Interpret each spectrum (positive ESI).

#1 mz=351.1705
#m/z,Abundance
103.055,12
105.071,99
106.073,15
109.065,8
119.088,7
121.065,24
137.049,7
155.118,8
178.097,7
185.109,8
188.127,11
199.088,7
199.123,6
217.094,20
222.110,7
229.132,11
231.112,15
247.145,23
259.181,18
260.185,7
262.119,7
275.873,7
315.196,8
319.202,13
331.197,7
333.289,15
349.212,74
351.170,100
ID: Ion formula probably C21H23N2O3+. RT = 2.9 min

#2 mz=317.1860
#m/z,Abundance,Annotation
105.070,66,C8H9+
125.071,5,C6H9N2O+ (loss of C12H16O2)
133.062,5,
143.083,7,
144.080,5,C10H10N+ (loss of C8H15NO3)
148.115,6,
156.038,5,
157.075,5,C10H9N2+ (loss of C8H16O3)
167.115,7,
181.094,6,
183.114,10,
184.076,8,C12H10NO+ (loss of C6H15NO2)
185.107,5,C12H13N2+ (loss of C6H12O3)
187.086,5,C11H11N2O+ (loss of C7H14O2)
187.119,6,
195.148,5,
197.129,10,C10H17N2O2+ (loss of C8H8O)
198.112,8,C10H16NO3+ (loss of C8H9N)
201.106,5,
213.157,7,
224.044,5,
229.134,8,C14H17N2O+ (loss of C4H8O2)
253.100,5,
283.144,7,C17H19N2O2+ (loss of CH6O)
284.166,8,
315.195,6,
315.228,22,
317.187,100,precursor
ID: Likely formula C18H24N2O3 ([M+H]+, ion C18H25N2O3+). RT = 2.8 min

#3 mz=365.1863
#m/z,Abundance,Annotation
103.053,5,C8H7+
105.070,25,C8H9+
106.072,3,
107.086,2,C8H11+
111.055,2,C5H7N2O+
131.115,2,
138.091,1,C8H12NO+
148.078,1,
148.111,2,
163.109,1,C6H15N2O3+
170.117,3,C9H16NO2+ (loss of C13H9NO)
177.053,1,
183.092,1,C12H11N2+ (loss of C10H14O3)
186.149,1,
201.166,1,
211.086,3,C13H11N2O+ (loss of C9H14O2)
215.118,6,C13H15N2O+ (loss of C9H10O2)
219.174,1,
220.181,1,
234.185,2,
243.112,3,C14H15N2O2+ (loss of C8H10O)
246.121,1,
259.144,1,C15H19N2O2+ (loss of C7H6O)
351.235,1,
362.191,1,
363.147,2,
363.207,9,
365.187,100,precursor
ID: Likely formula C22H24N2O3 ([M+H]+, ion C22H25N2O3+). RT = 2.9 min

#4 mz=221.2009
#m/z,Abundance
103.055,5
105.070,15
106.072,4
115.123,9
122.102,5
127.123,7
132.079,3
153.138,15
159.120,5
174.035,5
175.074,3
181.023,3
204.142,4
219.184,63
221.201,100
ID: Ion formula probably C14H25N2+. RT = 3.0 min

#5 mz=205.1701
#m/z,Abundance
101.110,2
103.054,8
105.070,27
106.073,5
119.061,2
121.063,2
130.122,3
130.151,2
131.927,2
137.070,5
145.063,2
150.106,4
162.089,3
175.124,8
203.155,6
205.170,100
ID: By mass alone: 119.061 C7H7N2+, 105.070 C8H9+, 103.054 C8H7+. Tentative formulas, best first: C13H21N2+ (37% of fragment height). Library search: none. RT = 2.7 min

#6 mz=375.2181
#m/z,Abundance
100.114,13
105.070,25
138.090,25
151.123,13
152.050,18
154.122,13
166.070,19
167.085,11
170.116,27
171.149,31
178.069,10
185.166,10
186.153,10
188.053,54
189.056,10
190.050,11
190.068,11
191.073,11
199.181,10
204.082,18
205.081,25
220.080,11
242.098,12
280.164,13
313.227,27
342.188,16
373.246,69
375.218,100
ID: By mass alone: 151.123 C9H15N2+, 105.070 C8H9+. Formula: undetermined. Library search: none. RT = 3.0 min

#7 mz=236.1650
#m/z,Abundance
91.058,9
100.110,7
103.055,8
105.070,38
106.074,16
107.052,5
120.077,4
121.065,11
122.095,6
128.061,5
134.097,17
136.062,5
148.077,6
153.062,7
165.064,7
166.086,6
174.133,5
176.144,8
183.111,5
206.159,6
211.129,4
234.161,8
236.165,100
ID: Likely formula C14H21NO2 ([M+H]+, ion C14H22NO2+). RT = 2.8 min

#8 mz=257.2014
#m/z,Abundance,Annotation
103.054,3,C8H7+ (loss of C9H18N2)
105.070,27,C8H9+ (loss of C9H16N2)
106.073,3,
107.049,1,
119.093,1,
120.079,2,
121.030,1,
135.083,1,
153.137,3,
162.110,1,
163.122,2,
187.126,2,
188.127,1,
189.159,1,
199.084,1,
212.972,2,
213.036,1,
224.194,1,
225.186,1,
238.136,2,
242.210,1,
255.186,11,
257.201,100,precursor
ID: Composition C17H25N2+; not identified further. A better scan would help confirm this. RT = 3.0 min

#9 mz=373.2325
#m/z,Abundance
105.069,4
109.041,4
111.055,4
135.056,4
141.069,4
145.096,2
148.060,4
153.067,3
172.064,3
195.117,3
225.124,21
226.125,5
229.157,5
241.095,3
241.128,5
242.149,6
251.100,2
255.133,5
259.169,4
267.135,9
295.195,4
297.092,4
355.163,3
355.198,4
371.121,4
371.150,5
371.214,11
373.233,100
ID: By mass alone: 111.055 C5H7N2O+. Formula: undetermined. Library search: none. RT = 2.7 min

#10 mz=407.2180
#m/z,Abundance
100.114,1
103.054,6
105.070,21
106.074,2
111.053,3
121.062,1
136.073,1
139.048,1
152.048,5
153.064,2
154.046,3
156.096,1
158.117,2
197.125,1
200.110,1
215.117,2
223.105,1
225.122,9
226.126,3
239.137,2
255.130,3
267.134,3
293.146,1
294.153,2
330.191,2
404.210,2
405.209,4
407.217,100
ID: By mass alone: 158.117 C8H16NO2+, 105.070 C8H9+, 103.054 C8H7+. Formula: undetermined. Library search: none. RT = 2.7 min

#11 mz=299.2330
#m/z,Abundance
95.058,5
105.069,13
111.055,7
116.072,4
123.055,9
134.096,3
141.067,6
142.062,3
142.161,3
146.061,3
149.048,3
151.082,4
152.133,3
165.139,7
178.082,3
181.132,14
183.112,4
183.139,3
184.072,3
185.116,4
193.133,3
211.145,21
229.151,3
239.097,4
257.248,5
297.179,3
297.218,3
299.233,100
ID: By mass alone: 165.139 C10H17N2+. Formula: undetermined. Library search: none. RT = 2.7 min

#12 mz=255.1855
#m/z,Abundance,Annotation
91.054,4,C7H7+ (loss of C10H16N2)
103.054,11,C8H7+ (loss of C9H16N2)
105.070,82,C8H9+ (loss of C9H14N2)
106.073,10,
120.082,11,C8H10N+ (loss of C9H13N)
149.107,5,C9H13N2+ (loss of C8H10)
153.138,7,C9H17N2+ (loss of C8H6)
161.107,16,C10H13N2+ (loss of C7H10)
187.123,13,C12H15N2+ (loss of C5H8)
188.124,3,
240.194,3,
253.169,36,
253.226,4,
255.186,100,precursor
ID: Likely formula C17H22N2 ([M+H]+, ion C17H23N2+). RT = 3.0 min

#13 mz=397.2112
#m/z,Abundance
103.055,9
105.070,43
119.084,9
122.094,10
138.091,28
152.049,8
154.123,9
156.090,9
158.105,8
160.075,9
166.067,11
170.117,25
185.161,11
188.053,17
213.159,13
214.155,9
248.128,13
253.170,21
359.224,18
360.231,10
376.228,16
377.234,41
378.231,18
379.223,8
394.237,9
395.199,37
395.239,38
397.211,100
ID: By mass alone: 154.123 C9H16NO+, 105.070 C8H9+, 103.055 C8H7+. Formula: undetermined. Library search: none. RT = 2.9 min

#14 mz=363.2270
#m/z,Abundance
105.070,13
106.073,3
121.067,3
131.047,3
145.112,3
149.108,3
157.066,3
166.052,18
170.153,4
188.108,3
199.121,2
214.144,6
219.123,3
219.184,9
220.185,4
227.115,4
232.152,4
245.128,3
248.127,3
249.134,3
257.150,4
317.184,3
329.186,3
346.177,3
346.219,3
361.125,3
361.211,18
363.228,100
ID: Losses from the precursor: C2H6O to 317.184. Tentative formulas, best first: C20H31N2O4+ (53% of fragment height). Top candidate: [M+H]+ of C20H30N2O4. Under C20H31N2O4+: fragments: 329.186 C19H25N2O3+, 257.150 C12H21N2O4+, 248.127 C14H18NO3+, 245.128 C14H17N2O2+, 214.144 C11H20NO3+, 188.108 C12H14NO+, 170.153 C10H20NO+, 149.108 C9H13N2+, 105.070 C8H9+. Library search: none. RT = 2.8 min

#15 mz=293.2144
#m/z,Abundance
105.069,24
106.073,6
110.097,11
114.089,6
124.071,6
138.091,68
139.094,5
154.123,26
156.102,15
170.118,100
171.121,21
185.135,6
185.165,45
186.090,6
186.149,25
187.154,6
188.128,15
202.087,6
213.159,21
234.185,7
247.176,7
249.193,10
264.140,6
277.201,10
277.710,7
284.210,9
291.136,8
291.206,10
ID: Formula: undetermined. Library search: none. RT = 2.9 min

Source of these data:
Sample origin: Cyanobacteria
MS platform: maXis
Data set: Cyanobacteria Plate 32 33 34
MassIVE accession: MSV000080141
